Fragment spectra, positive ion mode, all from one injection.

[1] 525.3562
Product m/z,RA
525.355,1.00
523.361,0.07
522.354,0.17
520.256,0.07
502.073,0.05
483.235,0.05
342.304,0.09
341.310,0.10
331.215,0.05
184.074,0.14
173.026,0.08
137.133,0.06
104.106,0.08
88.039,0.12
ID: Small ions: 137.133 C10H17+, 88.039 C3H6NO2+. RT = 6.6 min

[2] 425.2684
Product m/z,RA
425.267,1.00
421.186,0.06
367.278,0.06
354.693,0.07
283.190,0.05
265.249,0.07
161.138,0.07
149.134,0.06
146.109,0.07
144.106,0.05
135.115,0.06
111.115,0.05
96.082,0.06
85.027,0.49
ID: Best ion formula, uncertain: C27H37O4+. This scan alone may not settle the call. RT = 6.6 min

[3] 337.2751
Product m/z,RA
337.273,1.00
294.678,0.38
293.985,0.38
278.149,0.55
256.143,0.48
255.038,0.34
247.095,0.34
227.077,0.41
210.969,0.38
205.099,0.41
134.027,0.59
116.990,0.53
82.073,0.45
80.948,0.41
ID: Best ion formula, uncertain: C21H37O3+. This scan alone may not settle the call. RT = 6.7 min

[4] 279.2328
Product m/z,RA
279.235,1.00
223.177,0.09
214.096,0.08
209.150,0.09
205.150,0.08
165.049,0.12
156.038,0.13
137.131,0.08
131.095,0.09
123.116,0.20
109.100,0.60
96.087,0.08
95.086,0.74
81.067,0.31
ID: Small ions: 123.116 C9H15+, 95.086 C7H11+. RT = 6.8 min

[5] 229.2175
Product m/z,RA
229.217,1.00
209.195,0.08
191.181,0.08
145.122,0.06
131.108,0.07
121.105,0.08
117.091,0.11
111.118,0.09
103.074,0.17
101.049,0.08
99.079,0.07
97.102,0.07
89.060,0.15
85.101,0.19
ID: Small ions: 97.102 C7H13+, 89.060 C4H9O2+, 85.101 C6H13+. Possible markers: 89.060 (polyethylene glycol unit). RT = 6.8 min

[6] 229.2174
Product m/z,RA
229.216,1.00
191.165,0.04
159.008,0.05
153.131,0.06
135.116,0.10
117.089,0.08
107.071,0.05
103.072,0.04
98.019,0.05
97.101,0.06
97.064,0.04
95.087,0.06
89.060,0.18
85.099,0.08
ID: Composition C14H29O2+; not identified further. RT = 6.8 min

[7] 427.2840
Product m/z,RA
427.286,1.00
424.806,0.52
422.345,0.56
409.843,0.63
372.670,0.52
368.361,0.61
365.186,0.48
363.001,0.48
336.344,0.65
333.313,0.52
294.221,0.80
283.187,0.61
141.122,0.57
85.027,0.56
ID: Best ion formula, uncertain: C25H40NaO4+. This scan alone may not settle the call. RT = 6.9 min

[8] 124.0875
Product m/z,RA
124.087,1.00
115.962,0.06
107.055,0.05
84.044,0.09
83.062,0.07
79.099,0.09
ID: Best ion formula, uncertain: C6H10N3+. This scan alone may not settle the call. RT = 6.9 min

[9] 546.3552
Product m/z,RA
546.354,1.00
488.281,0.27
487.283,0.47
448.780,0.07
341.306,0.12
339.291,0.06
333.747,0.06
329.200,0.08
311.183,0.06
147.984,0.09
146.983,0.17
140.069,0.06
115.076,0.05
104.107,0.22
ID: A weak lead: LPC 18:0, C26H54NO7P, [M+Na]+. Estimated probability 0.68. RT = 7.0 min.
Fragment ions: 546.354 precursor | 487.283 C23H45NaO7P+ (C3H9N lost) | 341.306 C21H41O3+ | 339.291 C21H39O3+ | 146.983 C4H4O4P+ | 140.069 C5H11NNaO2+ | 115.076 C6H11O2+ | 104.107 C5H14NO+

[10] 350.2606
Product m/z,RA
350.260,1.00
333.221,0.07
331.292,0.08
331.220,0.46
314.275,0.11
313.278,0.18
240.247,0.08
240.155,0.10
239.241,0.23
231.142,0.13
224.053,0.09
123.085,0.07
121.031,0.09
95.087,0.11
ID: No annotation. RT = 7.0 min

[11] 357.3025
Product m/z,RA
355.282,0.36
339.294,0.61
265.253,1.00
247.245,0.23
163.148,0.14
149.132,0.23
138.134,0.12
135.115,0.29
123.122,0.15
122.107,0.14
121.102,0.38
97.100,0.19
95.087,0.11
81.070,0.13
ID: Likely formula C21H40O4 ([M+H]+, ion C21H41O4+). RT = 7.1 min

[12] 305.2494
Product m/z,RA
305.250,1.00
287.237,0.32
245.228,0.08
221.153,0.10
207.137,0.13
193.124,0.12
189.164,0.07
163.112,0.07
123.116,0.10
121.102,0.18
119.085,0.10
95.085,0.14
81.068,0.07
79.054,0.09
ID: A weak lead: FA 20:4, C20H32O2, [M+H]+. Estimated probability 0.59. RT = 7.1 min.
Fragment ions: 305.250 precursor | 287.237 C20H31O+ (H2O lost) | 245.228 C18H29+ (C2H4O2 lost) | 221.153 C14H21O2+ (C6H12 lost) | 207.137 C13H19O2+ (C7H14 lost) | 193.124 C12H17O2+ (C8H16 lost) | 189.164 C14H21+ (C6H12O2 lost) | 163.112 C11H15O+ (C9H18O lost) | 123.116 C9H15+ (C11H18O2 lost) | 121.102 C9H13+ (C11H20O2 lost) | 119.085 C9H11+ (C11H22O2 lost) | 95.085 C7H11+ | 79.054 C6H7+

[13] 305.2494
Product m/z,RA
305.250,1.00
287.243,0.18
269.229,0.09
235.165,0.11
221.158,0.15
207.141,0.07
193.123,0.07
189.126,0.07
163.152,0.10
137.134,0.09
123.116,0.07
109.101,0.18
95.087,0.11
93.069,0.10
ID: Mass differences fit 2 H2O to 269.229. Small ions: 109.101 C8H13+. RT = 7.1 min

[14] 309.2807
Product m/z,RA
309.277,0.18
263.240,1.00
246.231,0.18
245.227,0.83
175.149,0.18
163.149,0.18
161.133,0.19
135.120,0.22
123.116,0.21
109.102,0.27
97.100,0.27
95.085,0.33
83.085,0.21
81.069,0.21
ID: Composition C20H37O2+; not identified further. Estimated probability 1.00. RT = 7.1 min.
Fragment ions: 309.277 precursor | 245.227 C18H29+ (C2H8O2 lost) | 163.149 C12H19+ (C8H18O2 lost) | 161.133 C12H17+ (C8H20O2 lost) | 123.116 C9H15+ (C11H22O2 lost) | 109.102 C8H13+ | 97.100 C7H13+ | 95.085 C7H11+ | 83.085 C6H11+ | 81.069 C6H9+

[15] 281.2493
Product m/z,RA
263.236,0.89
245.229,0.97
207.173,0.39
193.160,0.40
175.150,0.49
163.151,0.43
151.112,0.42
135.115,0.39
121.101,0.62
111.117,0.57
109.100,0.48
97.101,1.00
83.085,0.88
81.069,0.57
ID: Likely formula C18H32O2 ([M+H]+, ion C18H33O2+). RT = 7.2 min

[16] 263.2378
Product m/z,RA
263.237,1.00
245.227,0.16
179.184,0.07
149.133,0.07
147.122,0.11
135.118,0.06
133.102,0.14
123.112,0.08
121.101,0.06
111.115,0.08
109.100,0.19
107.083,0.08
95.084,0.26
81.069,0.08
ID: Composition C18H31O+; not identified further. RT = 7.2 min

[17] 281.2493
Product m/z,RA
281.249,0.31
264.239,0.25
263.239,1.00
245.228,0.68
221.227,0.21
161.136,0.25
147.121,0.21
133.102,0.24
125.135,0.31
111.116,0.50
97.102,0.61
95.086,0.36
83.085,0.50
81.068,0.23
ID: Likely formula C18H32O2 ([M+H]+, ion C18H33O2+). Estimated probability 0.83. RT = 7.2 min.
Fragment ions: 281.249 precursor | 263.239 C18H31O+ (H2O lost) | 221.227 C16H29+ (C2H4O2 lost) | 133.102 C10H13+ (C8H20O2 lost) | 111.116 C8H15+ (C10H18O2 lost) | 97.102 C7H13+ (C11H20O2 lost) | 95.086 C7H11+ (C11H22O2 lost) | 83.085 C6H11+ (C12H22O2 lost)

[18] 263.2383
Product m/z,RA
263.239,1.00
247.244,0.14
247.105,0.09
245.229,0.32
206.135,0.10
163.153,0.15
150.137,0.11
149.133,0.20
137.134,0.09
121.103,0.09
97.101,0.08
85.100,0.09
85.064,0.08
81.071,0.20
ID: Composition C18H31O+; not identified further. RT = 7.2 min

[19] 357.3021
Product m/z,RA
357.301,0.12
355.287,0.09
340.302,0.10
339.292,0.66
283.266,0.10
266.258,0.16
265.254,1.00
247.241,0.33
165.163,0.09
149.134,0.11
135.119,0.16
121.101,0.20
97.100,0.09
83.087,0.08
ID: Likely formula C21H40O4 ([M+H]+, ion C21H41O4+). This scan alone may not settle the call. Estimated probability 0.86. RT = 7.2 min.
Fragment ions: 357.301 precursor | 339.292 C21H39O3+ (H2O lost) | 265.254 C18H33O+ (C3H8O3 lost) | 247.241 C18H31+ (C3H10O4 lost) | 121.101 C9H13+ | 83.087 C6H11+

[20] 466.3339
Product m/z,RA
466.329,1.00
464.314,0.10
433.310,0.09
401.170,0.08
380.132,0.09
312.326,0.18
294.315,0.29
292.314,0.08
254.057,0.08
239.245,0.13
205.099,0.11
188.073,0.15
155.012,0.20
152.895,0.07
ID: Best ion formula, uncertain: C23H49NO6P+. This scan alone may not settle the call. RT = 7.3 min

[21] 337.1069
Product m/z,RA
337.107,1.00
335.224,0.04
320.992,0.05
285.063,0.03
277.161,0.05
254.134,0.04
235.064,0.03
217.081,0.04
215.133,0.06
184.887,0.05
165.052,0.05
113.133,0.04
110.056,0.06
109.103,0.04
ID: Best ion formula, uncertain: C18H18NaO5+. Another ion of the same compound would help confirm this. RT = 7.4 min

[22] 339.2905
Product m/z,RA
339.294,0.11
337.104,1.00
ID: Best ion formula, uncertain: C21H39O3+. This scan alone may not settle the call. Much of the strong signal is not assigned to this ion. RT = 7.4 min

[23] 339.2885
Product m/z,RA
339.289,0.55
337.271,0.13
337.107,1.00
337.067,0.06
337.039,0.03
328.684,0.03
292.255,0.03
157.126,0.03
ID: Best ion formula, uncertain: C21H39O3+. This scan alone may not settle the call. RT = 7.4 min

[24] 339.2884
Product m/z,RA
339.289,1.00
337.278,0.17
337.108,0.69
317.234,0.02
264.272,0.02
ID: Best ion formula, uncertain: C21H39O3+. This scan alone may not settle the call. RT = 7.4 min

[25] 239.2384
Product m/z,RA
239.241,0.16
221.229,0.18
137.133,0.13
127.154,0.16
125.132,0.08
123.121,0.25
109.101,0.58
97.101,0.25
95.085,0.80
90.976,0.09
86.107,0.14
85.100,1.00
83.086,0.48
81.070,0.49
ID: Likely formula C16H32O2 ([M+H-H2O]+, ion C16H31O+). This scan alone may not settle the call. Estimated probability 0.84. RT = 7.5 min.
Ranked candidates for C16H32O2 [M+H-H2O]+: 0.42 Palmitic acid, CCCCCCCCCCCCCCCC(=O)O | 0.03 2,3-dimethyltetradecanoic acid, CCCCCCCCCCCC(C)C(C)C(=O)O | 0.55 none of these
Fragment ions: 137.133 C10H17+ (C6H14O lost) | 125.132 C9H17+ (C7H14O lost) | 109.101 C8H13+ (C8H18O lost) | 97.101 C7H13+ (C9H18O lost) | 95.085 C7H11+ (C9H20O lost) | 83.086 C6H11+ (C10H20O lost) | 81.070 C6H9+ (C10H22O lost)

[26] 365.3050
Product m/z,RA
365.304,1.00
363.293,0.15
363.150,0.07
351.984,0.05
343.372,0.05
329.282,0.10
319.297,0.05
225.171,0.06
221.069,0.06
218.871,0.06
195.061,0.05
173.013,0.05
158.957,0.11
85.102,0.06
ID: Best ion formula, uncertain: C23H41O3+. This scan alone may not settle the call. RT = 7.5 min

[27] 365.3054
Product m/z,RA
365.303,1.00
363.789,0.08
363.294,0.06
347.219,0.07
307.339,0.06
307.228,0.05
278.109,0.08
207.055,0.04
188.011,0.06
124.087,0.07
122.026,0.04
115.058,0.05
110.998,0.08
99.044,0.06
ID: Best ion formula, uncertain: C23H41O3+. This scan alone may not settle the call. RT = 7.5 min

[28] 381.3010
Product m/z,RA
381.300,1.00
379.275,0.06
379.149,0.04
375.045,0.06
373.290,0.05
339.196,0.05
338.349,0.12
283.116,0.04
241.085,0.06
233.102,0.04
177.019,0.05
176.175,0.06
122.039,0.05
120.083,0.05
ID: Best ion formula, uncertain: C23H41O4+. This scan alone may not settle the call. RT = 7.6 min

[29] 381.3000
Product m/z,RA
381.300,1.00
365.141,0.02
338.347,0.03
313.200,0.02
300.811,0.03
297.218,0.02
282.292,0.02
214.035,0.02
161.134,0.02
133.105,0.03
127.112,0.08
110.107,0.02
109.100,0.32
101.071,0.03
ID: Best ion formula, uncertain: C23H41O4+. Estimated probability 0.55. RT = 7.7 min.
Ranked candidates for C23H40O4 [M+H]+: 0.19 C=C(C)C(=O)OCC1CCC(COC(=O)C(CC(C)(C)C)C(C)(C)C)CC1 | 0.12 CCC1(CC)OC(C)(C)OC1CCOC(C)C1CCC2C(=O)CCCC21C | 0.69 none of these
Fragment ions: 381.300 precursor | 161.134 C12H17+ | 127.112 C8H15O+ | 109.100 C8H13+

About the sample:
Organism: Homo sapiens
Mass spectrometer: impact
Clinical group: healthy
Method: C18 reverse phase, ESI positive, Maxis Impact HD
Material: feces
Time: day 0
Extract: ethanol-water (9:1)
Project: Malawi Legume Study
